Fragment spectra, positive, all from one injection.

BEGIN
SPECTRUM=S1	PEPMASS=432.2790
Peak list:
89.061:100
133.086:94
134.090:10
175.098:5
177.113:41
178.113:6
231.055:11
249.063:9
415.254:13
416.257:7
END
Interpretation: Likely Nonaethylene glycol, OCCOCCOCCOCCOCCOCCOCCOCCOCCO (C18H38O10, [M+NH4]+). Class: Organooxygen compounds. tR 178 s.
Fragment ions: 89.061 = C4H9O2+ (*CCOCCO); 133.086 = C6H13O3+ (*CCOCCOCCO); 175.098 = C8H15O4+; 177.113 = C8H17O4+ (*CCOCCOCCOCCO); 415.254 = C18H39O10+
Structure candidates for C18H38O10 [M+NH4]+, most likely first: Nonaethylene glycol, OCCOCCOCCOCCOCCOCCOCCOCCOCCO (0.86); not listed (0.14)

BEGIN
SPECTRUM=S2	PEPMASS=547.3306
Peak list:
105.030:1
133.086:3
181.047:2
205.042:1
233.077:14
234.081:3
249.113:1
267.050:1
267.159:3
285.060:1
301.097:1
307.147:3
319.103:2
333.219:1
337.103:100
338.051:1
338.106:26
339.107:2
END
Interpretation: Best ion formula, uncertain: C24H51O13+. This scan alone may not settle the call. Much of the strong signal is not assigned to this ion. tR 201 s.

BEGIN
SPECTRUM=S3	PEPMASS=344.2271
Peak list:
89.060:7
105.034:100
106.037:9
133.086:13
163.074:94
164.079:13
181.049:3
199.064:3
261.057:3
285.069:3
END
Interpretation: Likely heptaethylene glycol, OCCOCCOCCOCCOCCOCCOCCO (C14H30O8, [M+NH4]+). Class: Organooxygen compounds. This scan alone may not settle the call. tR 159 s.
Fragment ions: 89.060 = C4H9O2+ (*CCOCCO); 105.034 = C7H5O+; 133.086 = C6H13O3+ (*CCOCCOCCO); 163.074 = C10H11O2+
Structure candidates for C14H30O8 [M+NH4]+, most likely first: heptaethylene glycol, OCCOCCOCCOCCOCCOCCOCCO (0.79); not listed (0.21)

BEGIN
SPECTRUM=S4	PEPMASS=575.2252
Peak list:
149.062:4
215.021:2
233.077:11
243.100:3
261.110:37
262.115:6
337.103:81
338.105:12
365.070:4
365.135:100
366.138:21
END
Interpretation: Ion C31H36NaO9+, likely [M+Na]+ of C31H36O9; structure open. tR 147 s.
Fragment ions: 149.062 = C9H9O2+; 233.077 = C11H14NaO4+

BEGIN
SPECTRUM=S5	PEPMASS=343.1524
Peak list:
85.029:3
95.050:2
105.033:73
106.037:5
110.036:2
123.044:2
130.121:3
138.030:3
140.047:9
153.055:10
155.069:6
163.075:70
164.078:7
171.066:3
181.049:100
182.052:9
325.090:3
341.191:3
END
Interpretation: [M+H]+ of C20H22O5; probably Di(propylene glycol) dibenzoate, CC(COCC(C)OC(=O)c1ccccc1)OC(=O)c1ccccc1 or a near isomer. Class: Benzene and substituted derivatives. This scan alone may not settle the call. tR 197 s.
Fragment ions: 105.033 = C7H5O+; 153.055 = C8H9O3+; 155.069 = C8H11O3+; 163.075 = C10H11O2+; 181.049 = C9H9O4+
Structure candidates for C20H22O5 [M+H]+, most likely first: Di(propylene glycol) dibenzoate, CC(COCC(C)OC(=O)c1ccccc1)OC(=O)c1ccccc1 (0.33); 3-(3-benzoyloxypropoxy)propyl benzoate, O=C(OCCCOCCCOC(=O)c1ccccc1)c1ccccc1 (0.13); 2-(2-benzoyloxypropoxy)propyl benzoate, CC(COC(=O)c1ccccc1)OCC(C)OC(=O)c1ccccc1 (0.13); 2-(1-benzoyloxypropan-2-yloxy)propyl benzoate, CC(COC(=O)c1ccccc1)OC(C)COC(=O)c1ccccc1 (0.03); not listed (0.38)

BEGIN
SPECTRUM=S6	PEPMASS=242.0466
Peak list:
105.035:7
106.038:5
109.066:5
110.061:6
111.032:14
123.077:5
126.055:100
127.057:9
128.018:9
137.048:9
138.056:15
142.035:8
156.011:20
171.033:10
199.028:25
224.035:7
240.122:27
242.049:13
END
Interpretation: Formula candidates: C8H13NNaO4S+, score 0.21; C10H12NO4S+, score 0.12. tR 168 s.

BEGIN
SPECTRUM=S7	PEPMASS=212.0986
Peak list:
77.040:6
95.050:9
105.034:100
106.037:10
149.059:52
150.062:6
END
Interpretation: [M+H]+ of C11H14O4; best candidate, uncertain: 2-(2-Hydroxyethoxy)ethyl benzoate, O=C(OCCOCCO)c1ccccc1. Class: Benzene and substituted derivatives. The selected precursor is its M+1 isotope peak. tR 223 s.

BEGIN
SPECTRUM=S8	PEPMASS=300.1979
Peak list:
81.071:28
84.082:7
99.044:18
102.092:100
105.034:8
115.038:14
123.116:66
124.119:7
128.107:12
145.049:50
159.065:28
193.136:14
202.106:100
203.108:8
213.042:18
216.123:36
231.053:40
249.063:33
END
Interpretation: By mass alone: 84.082 C5H10N+, 81.071 C6H9+. tR 180 s.

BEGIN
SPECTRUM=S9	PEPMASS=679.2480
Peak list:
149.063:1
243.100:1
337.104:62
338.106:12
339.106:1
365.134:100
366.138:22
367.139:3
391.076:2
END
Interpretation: Formula candidates: C29H43O18+, score 0.24. tR 166 s.

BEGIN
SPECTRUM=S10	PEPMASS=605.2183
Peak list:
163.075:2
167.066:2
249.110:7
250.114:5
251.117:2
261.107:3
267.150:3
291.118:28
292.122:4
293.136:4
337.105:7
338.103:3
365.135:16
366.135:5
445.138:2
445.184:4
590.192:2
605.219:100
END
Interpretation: [M+Na]+ of C28H38O13; probably Lyoniresinol 9'-glucoside, COc1cc(C2c3c(cc(OC)c(O)c3OC)CC(CO)C2COC2OC(CO)C(O)C(O)C2O)cc(OC)c1O or a near isomer. Class: Lignan glycosides. tR 190 s.
Fragment ions: 167.066 = C7H12NaO3+; 261.107 = C13H18NaO4+; 337.105 = C18H18NaO5+; 365.135 = C20H22NaO5+; 445.138 = C19H25O12+; 605.219 = C28H38NaO13+ (precursor)
Structure candidates for C28H38O13 [M+Na]+, most likely first: Lyoniresinol 9'-glucoside, COc1cc(C2c3c(cc(OC)c(O)c3OC)CC(CO)C2COC2OC(CO)C(O)C(O)C2O)cc(OC)c1O (0.73); Lyoniresinol 9-glucoside, COc1cc(C2c3c(cc(OC)c(O)c3OC)CC(COC3OC(CO)C(O)C(O)C3O)C2CO)cc(OC)c1O (0.03); not listed (0.24)

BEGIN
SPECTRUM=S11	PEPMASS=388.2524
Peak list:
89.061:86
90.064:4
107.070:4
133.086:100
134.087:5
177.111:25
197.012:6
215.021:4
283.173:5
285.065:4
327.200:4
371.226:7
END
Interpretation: Likely Octaethylene glycol, OCCOCCOCCOCCOCCOCCOCCOCCO (C16H34O9, [M+NH4]+). Class: Organooxygen compounds. tR 170 s.
Fragment ions: 89.061 = C4H9O2+ (*CCOCCO); 107.070 = C4H11O3+ (*OCCOCCO); 133.086 = C6H13O3+ (*CCOCCOCCO); 177.111 = C8H17O4+ (*CCOCCOCCOCCO); 283.173 = C12H27O7+ (*OCCOCCOCCOCCOCCOCCO); 327.200 = C14H31O8+ (*OCCOCCOCCOCCOCCOCCOCCO); 371.226 = C16H35O9+
Structure candidates for C16H34O9 [M+NH4]+, most likely first: Octaethylene glycol, OCCOCCOCCOCCOCCOCCOCCOCCO (0.88); not listed (0.12)

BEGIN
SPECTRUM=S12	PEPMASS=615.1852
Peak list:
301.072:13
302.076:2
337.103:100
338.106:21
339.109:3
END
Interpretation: Formula candidates: C34H31O11+, score 0.16. tR 160 s.

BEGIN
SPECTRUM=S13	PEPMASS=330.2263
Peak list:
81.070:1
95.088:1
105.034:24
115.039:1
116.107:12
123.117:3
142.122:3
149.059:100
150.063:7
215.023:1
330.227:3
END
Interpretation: Best ion formula, uncertain: C17H32NO5+. The call may need more than this one scan. tR 175 s.
Fragment ions: 105.034 = C7H5O+; 149.059 = C9H9O2+; 330.227 = C17H32NO5+ (precursor)

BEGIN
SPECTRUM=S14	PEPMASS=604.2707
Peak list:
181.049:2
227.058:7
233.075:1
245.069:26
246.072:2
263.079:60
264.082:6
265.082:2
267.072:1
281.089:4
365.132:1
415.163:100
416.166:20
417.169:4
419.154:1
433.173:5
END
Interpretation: Ion C30H39N5NaO7+, likely [M+Na]+ of C30H39N5O7; structure open. This ion alone may not settle the call. tR 213 s.

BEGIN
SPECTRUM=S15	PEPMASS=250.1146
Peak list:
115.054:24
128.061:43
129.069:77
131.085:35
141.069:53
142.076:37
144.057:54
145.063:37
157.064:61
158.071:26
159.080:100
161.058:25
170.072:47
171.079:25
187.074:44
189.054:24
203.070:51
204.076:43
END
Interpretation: Best ion formula, uncertain: C14H17O4+. The selected precursor is its M+1 isotope peak. tR 188 s.

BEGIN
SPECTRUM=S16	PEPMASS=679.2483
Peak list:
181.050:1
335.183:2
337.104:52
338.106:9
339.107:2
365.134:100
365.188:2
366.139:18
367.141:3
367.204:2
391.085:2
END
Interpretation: Best ion formula, uncertain: C38H40NaO10+. This ion alone may not settle the call. tR 220 s.

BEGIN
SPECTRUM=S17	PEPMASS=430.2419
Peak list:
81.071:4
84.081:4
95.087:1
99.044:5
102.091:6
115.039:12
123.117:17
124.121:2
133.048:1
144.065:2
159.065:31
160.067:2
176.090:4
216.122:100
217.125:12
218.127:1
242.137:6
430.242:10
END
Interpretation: Likely COC(=O)CCC(=O)OCCN1C(C)(C)CC(OC(=O)CCC(=O)OC)CC1(C)C (C21H35NO8, [M+H]+). Class: Carboxylic acids and derivatives. tR 206 s.
Fragment ions: 84.081 = C5H10N+ tetrahydropyridinium (piperidine type); 99.044 = C5H7O2+; 102.091 = C5H12NO+; 115.039 = C5H7O3+ (*C(=O)CCC(=O)OC); 123.117 = C9H15+; 159.065 = C7H11O4+ (*CCOC(=O)CCC(=O)OC); 176.090 = C7H14NO4+; 216.122 = C10H18NO4+; 242.137 = C12H20NO4+; 430.242 = C21H36NO8+ (precursor)
Structure candidates for C21H35NO8 [M+H]+, most likely first: COC(=O)CCC(=O)OCCN1C(C)(C)CC(OC(=O)CCC(=O)OC)CC1(C)C (0.78); not listed (0.22)

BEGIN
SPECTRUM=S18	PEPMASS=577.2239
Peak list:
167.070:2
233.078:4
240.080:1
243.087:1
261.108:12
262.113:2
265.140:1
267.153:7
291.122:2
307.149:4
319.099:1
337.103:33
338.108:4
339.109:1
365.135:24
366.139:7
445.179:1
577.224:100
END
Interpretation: Tentatively Ssioriside, COc1cc(CC(CO)C(COC2OCC(O)C(O)C2O)Cc2cc(OC)c(O)c(OC)c2)cc(OC)c1O or a related isomer (C27H38O12, [M+Na]+). Class: Lignan glycosides. This ion alone may not settle the call. tR 208 s.
Fragment ions: 167.070 = C9H11O3+; 233.078 = C11H14NaO4+; 261.108 = C13H18NaO4+; 337.103 = C18H18NaO5+; 365.135 = C20H22NaO5+; 445.179 = C22H30NaO8+; 577.224 = C27H38NaO12+ (precursor)

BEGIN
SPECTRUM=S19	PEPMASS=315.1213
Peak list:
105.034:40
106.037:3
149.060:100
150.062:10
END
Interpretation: Likely Diethylene glycol dibenzoate, O=C(OCCOCCOC(=O)c1ccccc1)c1ccccc1 (C18H18O5, [M+H]+). This scan alone may not settle the call. tR 162 s.
Fragment ions: 105.034 = C7H5O+ benzoyl; 149.060 = C9H9O2+ (*CCOC(=O)c1ccccc1)
Structure candidates for C18H18O5 [M+H]+, most likely first: Diethylene glycol dibenzoate, O=C(OCCOCCOC(=O)c1ccccc1)c1ccccc1 (0.84); not listed (0.16)

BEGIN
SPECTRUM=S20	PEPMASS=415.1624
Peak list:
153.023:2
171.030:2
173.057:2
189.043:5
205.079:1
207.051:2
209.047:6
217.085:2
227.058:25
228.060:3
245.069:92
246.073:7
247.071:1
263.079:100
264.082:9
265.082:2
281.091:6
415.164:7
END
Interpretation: Best ion formula, uncertain: C19H27O10+. May be an in-source fragment. tR 213 s.
Fragment ions: 209.047 = C10H9O5+; 245.069 = C10H13O7+; 263.079 = C10H15O8+; 415.164 = C19H27O10+ (precursor)

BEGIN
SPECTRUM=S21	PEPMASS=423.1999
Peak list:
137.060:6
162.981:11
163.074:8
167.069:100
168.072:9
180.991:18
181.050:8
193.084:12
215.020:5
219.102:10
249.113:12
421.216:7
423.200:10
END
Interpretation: [M+H]+ of C22H30O8; best candidate, uncertain: 5,5'-Dimethoxysecoisolariciresinol, COc1cc(CC(CO)C(CO)Cc2cc(OC)c(O)c(OC)c2)cc(OC)c1O. Class: Dibenzylbutane lignans. tR 199 s.
Fragment ions: 137.060 = C8H9O2+; 163.074 = C10H11O2+; 167.069 = C9H11O3+; 181.050 = C9H9O4+; 193.084 = C11H13O3+; 215.020 = C8H7O7+; 219.102 = C13H15O3+; 249.113 = C14H17O4+; 423.200 = C22H31O8+ (precursor)
Structure candidates for C22H30O8 [M+H]+, most likely first: 5,5'-Dimethoxysecoisolariciresinol, COc1cc(CC(CO)C(CO)Cc2cc(OC)c(O)c(OC)c2)cc(OC)c1O (0.62); not listed (0.38)

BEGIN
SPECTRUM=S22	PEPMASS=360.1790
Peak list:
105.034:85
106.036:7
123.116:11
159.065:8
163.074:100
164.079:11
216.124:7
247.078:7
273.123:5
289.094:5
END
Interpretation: [M+NH4]+ of C20H22O5; best candidate, uncertain: Di(propylene glycol) dibenzoate, CC(COCC(C)OC(=O)c1ccccc1)OC(=O)c1ccccc1. Class: Benzene and substituted derivatives. tR 209 s.
Fragment ions: 105.034 = C7H5O+; 123.116 = C9H15+; 159.065 = C7H11O4+; 163.074 = C10H11O2+; 216.124 = C10H18NO4+; 247.078 = C17H11O2+
Structure candidates for C20H22O5 [M+NH4]+, most likely first: Di(propylene glycol) dibenzoate, CC(COCC(C)OC(=O)c1ccccc1)OC(=O)c1ccccc1 (0.62); 2-(2-benzoyloxypropoxy)propyl benzoate, CC(COC(=O)c1ccccc1)OCC(C)OC(=O)c1ccccc1 (0.14); 2-(1-benzoyloxypropan-2-yloxy)propyl benzoate, CC(COC(=O)c1ccccc1)OC(C)COC(=O)c1ccccc1 (0.06); 3-(3-benzoyloxypropoxy)propyl benzoate, O=C(OCCCOCCCOC(=O)c1ccccc1)c1ccccc1 (0.04); not listed (0.14)

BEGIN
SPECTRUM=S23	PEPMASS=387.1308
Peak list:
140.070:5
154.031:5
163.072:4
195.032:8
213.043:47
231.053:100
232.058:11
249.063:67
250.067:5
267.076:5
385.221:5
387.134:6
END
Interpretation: Formula candidates: C18H19N4O6+, score 0.18. tR 181 s.

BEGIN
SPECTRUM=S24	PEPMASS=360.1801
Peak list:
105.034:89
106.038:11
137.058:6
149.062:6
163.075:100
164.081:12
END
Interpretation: [M+NH4]+ of C20H22O5; best candidate, uncertain: Di(propylene glycol) dibenzoate, CC(COCC(C)OC(=O)c1ccccc1)OC(=O)c1ccccc1. Class: Benzene and substituted derivatives. tR 161 s.
Fragment ions: 105.034 = C7H5O+; 137.058 = C8H9O2+; 163.075 = C10H11O2+
Structure candidates for C20H22O5 [M+NH4]+, most likely first: Di(propylene glycol) dibenzoate, CC(COCC(C)OC(=O)c1ccccc1)OC(=O)c1ccccc1 (0.63); 2-(2-benzoyloxypropoxy)propyl benzoate, CC(COC(=O)c1ccccc1)OCC(C)OC(=O)c1ccccc1 (0.14); 2-(1-benzoyloxypropan-2-yloxy)propyl benzoate, CC(COC(=O)c1ccccc1)OC(C)COC(=O)c1ccccc1 (0.06); 3-(3-benzoyloxypropoxy)propyl benzoate, O=C(OCCCOCCCOC(=O)c1ccccc1)c1ccccc1 (0.04); not listed (0.13)

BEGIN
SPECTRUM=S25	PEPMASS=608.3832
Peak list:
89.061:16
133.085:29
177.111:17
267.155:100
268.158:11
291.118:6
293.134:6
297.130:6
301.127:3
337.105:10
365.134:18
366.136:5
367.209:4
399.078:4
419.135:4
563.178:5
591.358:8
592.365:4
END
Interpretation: Best ion formula, uncertain: C26H58NO14+. Much of the strong signal is not assigned to this ion. tR 205 s.

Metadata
Source: Homo sapiens
MS platform: maXis
Preparation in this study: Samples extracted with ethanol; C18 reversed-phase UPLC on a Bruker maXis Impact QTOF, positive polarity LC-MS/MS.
Clinical group: healthy late preterm infant
Material: feces
Method: C18 RP-UPLC maXis Impact positive mode
Tags: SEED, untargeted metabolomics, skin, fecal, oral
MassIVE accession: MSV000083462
